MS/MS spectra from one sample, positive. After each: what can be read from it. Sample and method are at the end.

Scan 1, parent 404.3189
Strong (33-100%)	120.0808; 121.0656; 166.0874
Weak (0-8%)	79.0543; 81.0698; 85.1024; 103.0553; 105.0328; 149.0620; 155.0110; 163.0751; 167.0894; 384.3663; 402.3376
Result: [M+H]+ of C25H41NO3; probably Phe-C16:0, CCCCCCCCCCCCCCCC(=O)NC(Cc1ccccc1)C(=O)O or a near isomer. (p = 0.77). Eluted at 8.3 min.
Fragment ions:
  166.0874: C9H12NO2+
  163.0751: C10H11O2+
  149.0620: C9H9O2+
  121.0656: C8H9O+
  120.0808: C8H10N+
  105.0328: C7H5O+
  103.0553: C8H7+
  85.1024: C6H13+
  81.0698: C6H9+
  79.0543: C6H7+
Chance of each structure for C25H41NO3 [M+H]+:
  Phe-C16:0, CCCCCCCCCCCCCCCC(=O)NC(Cc1ccccc1)C(=O)O, p=77%
  not listed, p=23%

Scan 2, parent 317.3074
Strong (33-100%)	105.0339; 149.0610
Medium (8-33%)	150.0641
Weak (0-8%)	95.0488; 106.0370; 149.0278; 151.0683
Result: Tentative composition C19H41O3+. A better scan would help confirm this. Eluted at 8.3 min.

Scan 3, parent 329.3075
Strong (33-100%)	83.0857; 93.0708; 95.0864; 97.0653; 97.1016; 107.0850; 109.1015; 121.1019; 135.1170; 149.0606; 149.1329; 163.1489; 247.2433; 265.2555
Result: [M+H]+ of C20H40O3; a weak lead is ethyl 9-hydroxyoctadecanoate, CCCCCCCCCC(O)CCCCCCCC(=O)OCC or something close to it. (p = 0.51). Eluted at 8.4 min.
Fragment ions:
  265.2555: C18H33O+ loss of C2H8O2
  247.2433: C18H31+ loss of C2H10O3
  163.1489: C12H19+ loss of C8H22O3
  149.1329: C11H17+ loss of C9H24O3
  135.1170: C10H15+ loss of C10H26O3
  121.1019: C9H13+
  109.1015: C8H13+
  107.0850: C8H11+
  97.1016: C7H13+
  97.0653: C6H9O+
  95.0864: C7H11+
  93.0708: C7H9+
  83.0857: C6H11+
Chance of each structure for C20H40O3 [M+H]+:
  ethyl 18-hydroxyoctadecanoate, CCOC(=O)CCCCCCCCCCCCCCCCCO, p=7%
  ethyl 12-hydroxyoctadecanoate, CCCCCCC(O)CCCCCCCCCCC(=O)OCC, p=5%
  ethyl 10-hydroxyoctadecanoate, CCCCCCCCC(O)CCCCCCCCC(=O)OCC, p=3%
  ethyl 9-hydroxyoctadecanoate, CCCCCCCCCC(O)CCCCCCCC(=O)OCC, p=3%
  not listed, p=82%

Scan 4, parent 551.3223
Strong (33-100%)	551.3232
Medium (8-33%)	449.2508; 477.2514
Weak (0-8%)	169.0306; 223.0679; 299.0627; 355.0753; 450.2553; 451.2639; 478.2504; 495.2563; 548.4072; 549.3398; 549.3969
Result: Ion C28H48NaO9+, likely [M+Na]+ of C28H48O9; structure open. Another ion of the same compound would help confirm this. (p = 0.76). Eluted at 8.5 min.
Fragment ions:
  551.3232: precursor
  495.2563: C24H40NaO9+ loss of C4H8
  477.2514: C24H38NaO8+ loss of C4H10O
  451.2639: C23H40NaO7+ loss of C5H8O2

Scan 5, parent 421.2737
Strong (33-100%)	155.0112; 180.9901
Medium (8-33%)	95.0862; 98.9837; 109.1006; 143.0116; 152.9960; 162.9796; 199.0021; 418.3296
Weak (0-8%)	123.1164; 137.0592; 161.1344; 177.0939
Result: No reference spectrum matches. Candidate ion formulas, none certain: C21H42O6P+ (87% of fragment height). Eluted at 8.5 min.

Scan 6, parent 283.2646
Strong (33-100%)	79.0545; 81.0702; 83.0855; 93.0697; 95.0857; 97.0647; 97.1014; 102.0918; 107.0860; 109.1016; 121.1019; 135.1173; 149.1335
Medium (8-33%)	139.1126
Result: Ion C18H35O2+, likely [M+H]+ of C18H34O2; structure open. (p = 0.84). Eluted at 8.5 min.
Fragment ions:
  149.1335: C11H17+ loss of C7H18O2
  139.1126: C9H15O+ loss of C9H20O
  135.1173: C10H15+ loss of C8H20O2
  121.1019: C9H13+ loss of C9H22O2
  109.1016: C8H13+ loss of C10H22O2
  107.0860: C8H11+ loss of C10H24O2
  97.1014: C7H13+ loss of C11H22O2
  97.0647: C6H9O+ loss of C12H26O
  95.0857: C7H11+ loss of C11H24O2
  93.0697: C7H9+ loss of C11H26O2
  83.0855: C6H11+
  81.0702: C6H9+
  79.0545: C6H7+

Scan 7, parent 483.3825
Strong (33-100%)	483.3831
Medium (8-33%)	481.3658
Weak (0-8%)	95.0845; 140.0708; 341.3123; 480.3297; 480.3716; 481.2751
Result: Composition C30H52NaO3+; not identified further. A better scan would help confirm this. Eluted at 8.6 min.

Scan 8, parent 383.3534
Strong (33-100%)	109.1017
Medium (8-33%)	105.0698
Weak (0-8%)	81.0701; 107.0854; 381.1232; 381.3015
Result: Tentative composition C24H47O3+. (p = 0.50). Eluted at 8.7 min.
Fragment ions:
  109.1017: C8H13+
  107.0854: C8H11+
  105.0698: C8H9+
  81.0701: C6H9+

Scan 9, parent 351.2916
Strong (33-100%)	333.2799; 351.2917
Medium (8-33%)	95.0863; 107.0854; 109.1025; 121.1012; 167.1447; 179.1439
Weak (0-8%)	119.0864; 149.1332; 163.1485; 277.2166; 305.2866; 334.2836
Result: [M+H]+ of C22H38O3; a weak lead is 3,4-Dimethyl-5-pentyl-2-furanundecanoic acid, CCCCCc1oc(CCCCCCCCCCC(=O)O)c(C)c1C or something close to it. (p = 0.60). Eluted at 8.7 min.
Fragment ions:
  351.2917: precursor
  333.2799: C22H37O2+ loss of H2O
  305.2866: C21H37O+ loss of CH2O2
  277.2166: C18H29O2+ loss of C4H10O
  179.1439: C12H19O+ loss of C10H20O2
  167.1447: C11H19O+ loss of C11H20O2
  163.1485: C12H19+ loss of C10H20O3
  149.1332: C11H17+
  121.1012: C9H13+
  119.0864: C9H11+
  109.1025: C8H13+
  107.0854: C8H11+
  95.0863: C7H11+
Chance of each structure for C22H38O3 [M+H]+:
  3,4-Dimethyl-5-pentyl-2-furanundecanoic acid, CCCCCc1oc(CCCCCCCCCCC(=O)O)c(C)c1C, p=60%
  not listed, p=40%

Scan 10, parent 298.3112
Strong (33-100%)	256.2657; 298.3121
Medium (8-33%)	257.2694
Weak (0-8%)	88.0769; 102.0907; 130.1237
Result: Ion C19H40NO+, likely [M+H]+ of C19H39NO; structure open. (p = 0.99). Eluted at 8.7 min.
Fragment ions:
  298.3121: precursor
  256.2657: C16H34NO+ loss of C3H6
  130.1237: C7H16NO+ loss of C12H24
  102.0907: C5H12NO+ loss of C14H28
  88.0769: C4H10NO+
Chance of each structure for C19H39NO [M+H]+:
  Hexadecanoic acid propylamide, CCCCCCCCCCCCCCCC(=O)NCCC, p=15%
  Palmitoylisopropylamide, CCCCCCCCCCCCCCCC(=O)NC(C)C, p=9%
  not listed, p=76%

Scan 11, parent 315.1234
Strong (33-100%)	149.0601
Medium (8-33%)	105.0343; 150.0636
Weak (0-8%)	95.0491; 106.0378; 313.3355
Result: [M+H]+ of C18H18O5; probably Diethylene glycol dibenzoate, O=C(OCCOCCOC(=O)c1ccccc1)c1ccccc1 or a near isomer. (p = 0.89). Eluted at 8.7 min.
Fragment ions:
  149.0601: C9H9O2+ loss of C9H10O3
  105.0343: C7H5O+
Chance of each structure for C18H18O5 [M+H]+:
  Diethylene glycol dibenzoate, O=C(OCCOCCOC(=O)c1ccccc1)c1ccccc1, p=42%
  not listed, p=58%

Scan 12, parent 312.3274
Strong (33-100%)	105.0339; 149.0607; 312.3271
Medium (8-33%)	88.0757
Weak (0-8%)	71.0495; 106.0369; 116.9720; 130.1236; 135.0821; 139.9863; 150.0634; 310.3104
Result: Composition C20H42NO+; not identified further. A better scan would help confirm this. Eluted at 8.9 min.

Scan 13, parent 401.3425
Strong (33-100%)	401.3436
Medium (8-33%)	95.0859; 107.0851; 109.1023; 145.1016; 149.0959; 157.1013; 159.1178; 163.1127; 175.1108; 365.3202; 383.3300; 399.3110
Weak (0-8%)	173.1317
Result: Ion C27H45O2+, likely [M+H]+ of C27H44O2; structure open. A better scan would help confirm this. (p = 0.79). Eluted at 8.9 min.
Fragment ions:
  401.3436: precursor
  383.3300: C27H43O+ loss of H2O
  365.3202: C27H41+ loss of 2 H2O
  175.1108: C12H15O+
  173.1317: C13H17+
  163.1127: C11H15O+
  159.1178: C12H15+
  157.1013: C12H13+
  149.0959: C10H13O+
  145.1016: C11H13+
  109.1023: C8H13+
  107.0851: C8H11+
  95.0859: C7H11+
Chance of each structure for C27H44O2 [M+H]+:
  7-Oxocholesterol, CC(C)CCCC(C)C1CCC2C3C(=O)C=C4CC(O)CCC4(C)C3CCC12C, p=38%
  CC(C)CCCC(C)C1CCC2C3C(=O)C=C4CCCC(O)C4(C)C3CCC12C, p=7%
  alfacalcidol, C=C1C(=CC=C2CCCC3(C)C2CCC3C(C)CCCC(C)C)CC(O)CC1O, p=7%
  CCCCCCCCC1CCC2C3C(=O)C=C4CC(O)CCC4(C)C3CCC12C, p=6%
  not listed, p=42%

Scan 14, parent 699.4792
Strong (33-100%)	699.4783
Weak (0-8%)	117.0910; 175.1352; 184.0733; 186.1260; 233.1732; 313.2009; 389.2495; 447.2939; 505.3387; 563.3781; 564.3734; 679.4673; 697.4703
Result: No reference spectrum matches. No formula scored well. Neutral losses: HF to 679.4673. Eluted at 9.0 min.

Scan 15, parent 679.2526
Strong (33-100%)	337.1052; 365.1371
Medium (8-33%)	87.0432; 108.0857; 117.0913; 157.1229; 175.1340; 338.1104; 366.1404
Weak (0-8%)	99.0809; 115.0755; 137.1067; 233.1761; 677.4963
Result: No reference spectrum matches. Candidate ion formulas, none certain: C40H39O10+ (81% of fragment height). Small ions: 87.0432 C4H7O2+. Eluted at 9.0 min.

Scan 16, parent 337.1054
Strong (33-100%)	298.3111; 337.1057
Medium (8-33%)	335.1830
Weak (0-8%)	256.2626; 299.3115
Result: Tentative composition C18H18NaO5+. A better scan would help confirm this. Eluted at 9.1 min.

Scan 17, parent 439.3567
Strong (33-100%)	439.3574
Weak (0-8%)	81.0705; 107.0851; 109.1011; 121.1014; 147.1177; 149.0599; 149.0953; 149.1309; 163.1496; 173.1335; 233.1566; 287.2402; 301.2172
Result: Tentative composition C30H47O2+. (p = 0.71). Eluted at 9.1 min.
Fragment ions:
  439.3574: precursor
  301.2172: C20H29O2+ loss of C10H18
  287.2402: C20H31O+ loss of C10H16O
  233.1566: C15H21O2+
  173.1335: C13H17+
  163.1496: C12H19+
  149.0953: C10H13O+
  149.0599: C9H9O2+
  147.1177: C11H15+
  121.1014: C9H13+
  109.1011: C8H13+
  107.0851: C8H11+
  81.0705: C6H9+

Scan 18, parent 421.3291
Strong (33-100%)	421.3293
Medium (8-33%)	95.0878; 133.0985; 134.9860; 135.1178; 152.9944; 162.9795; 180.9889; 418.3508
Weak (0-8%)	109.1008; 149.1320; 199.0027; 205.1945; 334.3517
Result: Composition C24H46NaO4+; not identified further. Another ion of the same compound would help confirm this. Eluted at 9.2 min.

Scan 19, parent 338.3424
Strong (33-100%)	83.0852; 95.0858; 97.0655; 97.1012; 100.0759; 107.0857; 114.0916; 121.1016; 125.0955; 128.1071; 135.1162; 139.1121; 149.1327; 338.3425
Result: Ion C22H44NO+, likely [M+H]+ of C22H43NO; structure open. (p = 0.97). Eluted at 9.2 min.
Fragment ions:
  338.3425: precursor
  149.1327: C11H17+ loss of C11H27NO
  139.1121: C9H15O+ loss of C13H29N
  135.1162: C10H15+
  128.1071: C7H14NO+
  125.0955: C8H13O+
  121.1016: C9H13+
  114.0916: C6H12NO+
  107.0857: C8H11+
  100.0759: C5H10NO+
  97.1012: C7H13+
  97.0655: C6H9O+
  95.0858: C7H11+
  83.0852: C6H11+

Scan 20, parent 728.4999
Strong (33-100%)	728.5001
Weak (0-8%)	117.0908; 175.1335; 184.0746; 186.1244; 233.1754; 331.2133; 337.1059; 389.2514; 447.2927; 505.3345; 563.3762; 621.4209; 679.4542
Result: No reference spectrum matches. Candidate ion formulas, none certain: C39H70NO11+ (95% of fragment height). Eluted at 9.2 min.

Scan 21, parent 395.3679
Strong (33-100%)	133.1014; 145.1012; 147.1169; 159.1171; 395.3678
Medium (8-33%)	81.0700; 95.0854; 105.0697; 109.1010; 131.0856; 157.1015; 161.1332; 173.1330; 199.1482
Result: Tentative composition C29H47+. Likely class: Steroids and steroid derivatives. (p = 0.88). Eluted at 9.3 min.
Fragment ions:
  395.3678: precursor
  199.1482: C15H19+ loss of C14H28
  173.1330: C13H17+
  161.1332: C12H17+
  159.1171: C12H15+
  157.1015: C12H13+
  147.1169: C11H15+
  145.1012: C11H13+
  133.1014: C10H13+
  131.0856: C10H11+
  109.1010: C8H13+
  105.0697: C8H9+
  95.0854: C7H11+
  81.0700: C6H9+
Chance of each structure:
  Ikshusterol, CCC(CCC(C)C1CCC2C3C(O)C=C4CC(O)CCC4(C)C3CCC12C)C(C)C as [M+H-2H2O]+, p=19%
  Stigmast-4-ene-3,6-diol, CCC(CCC(C)C1CCC2C3CC(O)C4=CC(O)CCC4(C)C3CCC12C)C(C)C as [M+H-2H2O]+, p=4%
  CCC(CCC(C)C1CCC2C3C=CC4=CC=CCC4(C)C3CCC12C)C(C)C as [M+H]+, p=4%
  not listed, p=73%

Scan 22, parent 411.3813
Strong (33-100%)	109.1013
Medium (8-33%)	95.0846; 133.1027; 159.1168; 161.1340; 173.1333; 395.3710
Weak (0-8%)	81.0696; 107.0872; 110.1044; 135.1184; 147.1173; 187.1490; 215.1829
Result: Ion C26H51O3+, likely [M+H]+ of C26H50O3; structure open. A better scan would help confirm this. (p = 0.85). Eluted at 9.3 min.
Fragment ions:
  187.1490: C14H19+
  173.1333: C13H17+
  161.1340: C12H17+
  159.1168: C12H15+
  147.1173: C11H15+
  135.1184: C10H15+
  133.1027: C10H13+
  109.1013: C8H13+
  107.0872: C8H11+
  95.0846: C7H11+
  81.0696: C6H9+

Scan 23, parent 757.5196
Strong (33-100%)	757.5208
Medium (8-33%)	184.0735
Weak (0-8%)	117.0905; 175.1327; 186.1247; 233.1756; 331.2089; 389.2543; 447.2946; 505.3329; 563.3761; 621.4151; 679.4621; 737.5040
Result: Tentative composition C42H75N2NaO6P+. Another ion of the same compound would help confirm this. (p = 0.80). Eluted at 9.4 min.
Fragment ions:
  757.5208: precursor
  186.1247: C11H17NNa+
  175.1327: C9H19O3+
  117.0905: C6H13O2+

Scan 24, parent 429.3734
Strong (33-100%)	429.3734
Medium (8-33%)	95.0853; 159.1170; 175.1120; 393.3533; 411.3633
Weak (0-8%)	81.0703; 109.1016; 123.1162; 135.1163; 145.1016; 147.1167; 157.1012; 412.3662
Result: [M+H]+ of C29H48O2; a weak lead is CCC(CCC(C)C1CCC2C3C(=O)C=C4CC(O)CCC4(C)C3CCC12C)C(C)C or something close to it. Likely class: Steroids and steroid derivatives. (p = 0.51). Eluted at 9.4 min.
Fragment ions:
  429.3734: precursor
  411.3633: C29H47O+ loss of H2O
  393.3533: C29H45+ loss of 2 H2O
  175.1120: C12H15O+
  159.1170: C12H15+
  157.1012: C12H13+
  147.1167: C11H15+
  145.1016: C11H13+
  135.1163: C10H15+
  123.1162: C9H15+
  109.1016: C8H13+
  95.0853: C7H11+
  81.0703: C6H9+
Chance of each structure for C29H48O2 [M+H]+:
  CCC(CCC(C)C1CCC2C3C(=O)C=C4CC(O)CCC4(C)C3CCC12C)C(C)C, p=24%
  6alpha-hydroxystigmast-4-en-3-one, CCC(CCC(C)C1CCC2C3CC(O)C4=CC(=O)CCC4(C)C3CCC12C)C(C)C, p=10%
  CCC(CCC(C)C1CCC2C3C(C=O)=C4CC(O)CCC4(C)C3CCC12C)C(C)C, p=5%
  not listed, p=61%

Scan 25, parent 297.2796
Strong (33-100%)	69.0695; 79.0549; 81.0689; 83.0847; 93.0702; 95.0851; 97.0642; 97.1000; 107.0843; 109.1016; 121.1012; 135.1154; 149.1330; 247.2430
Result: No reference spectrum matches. No formula scored well. Small ions: 97.1000 C7H13+, 83.0847 C6H11+, 69.0695 C5H9+. Eluted at 9.5 min.

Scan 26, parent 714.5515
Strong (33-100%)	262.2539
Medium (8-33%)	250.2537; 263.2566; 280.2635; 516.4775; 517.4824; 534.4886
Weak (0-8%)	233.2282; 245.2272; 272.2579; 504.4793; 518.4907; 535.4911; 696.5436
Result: Tentatively the lipid HexCer 34:2;O3 (C40H75NO9, [M+H]+). (p = 0.53). Eluted at 9.5 min.
Fragment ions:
  696.5436: C40H74NO8+ loss of H2O
  534.4886: C34H64NO3+ loss of C6H12O6
  518.4907: C34H64NO2+ loss of C6H12O7
  516.4775: C34H62NO2+ loss of C6H14O7
  504.4793: C33H62NO2+
  280.2635: C18H34NO+
  272.2579: C16H34NO2+
  262.2539: C18H32N+
  250.2537: C17H32N+
  245.2272: C18H29+
  233.2282: C17H29+

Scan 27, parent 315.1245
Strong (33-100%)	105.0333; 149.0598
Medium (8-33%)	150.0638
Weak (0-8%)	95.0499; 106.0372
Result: [M+H]+ of C18H18O5; probably Diethylene glycol dibenzoate, O=C(OCCOCCOC(=O)c1ccccc1)c1ccccc1 or a near isomer. (p = 0.89). Eluted at 9.5 min.
Fragment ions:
  149.0598: C9H9O2+ loss of C9H10O3
  105.0333: C7H5O+
Chance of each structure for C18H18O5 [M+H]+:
  Diethylene glycol dibenzoate, O=C(OCCOCCOC(=O)c1ccccc1)c1ccccc1, p=42%
  not listed, p=58%

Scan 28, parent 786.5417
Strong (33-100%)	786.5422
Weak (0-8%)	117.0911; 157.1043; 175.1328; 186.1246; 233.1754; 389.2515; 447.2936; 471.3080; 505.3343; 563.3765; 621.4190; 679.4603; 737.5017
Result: Tentative composition C44H78NNaO7P+. Another ion of the same compound would help confirm this. Eluted at 9.6 min.

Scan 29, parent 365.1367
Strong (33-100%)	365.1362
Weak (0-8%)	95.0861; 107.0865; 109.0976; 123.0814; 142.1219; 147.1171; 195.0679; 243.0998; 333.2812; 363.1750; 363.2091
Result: Tentative composition C20H22NaO5+. A better scan would help confirm this. (p = 0.77). Eluted at 9.6 min.
Fragment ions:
  365.1362: precursor
  195.0679: C10H11O4+ loss of C10H11NaO
  147.1171: C11H15+
  123.0814: C8H11O+
  107.0865: C8H11+
  95.0861: C7H11+

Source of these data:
Organism or sample type: Homo sapiens
MS platform: maXis
Preparation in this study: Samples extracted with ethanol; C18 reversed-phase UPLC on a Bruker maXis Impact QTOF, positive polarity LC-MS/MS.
Method: C18 RP-UPLC maXis Impact positive mode
Material: feces
Clinical group: healthy late preterm infant
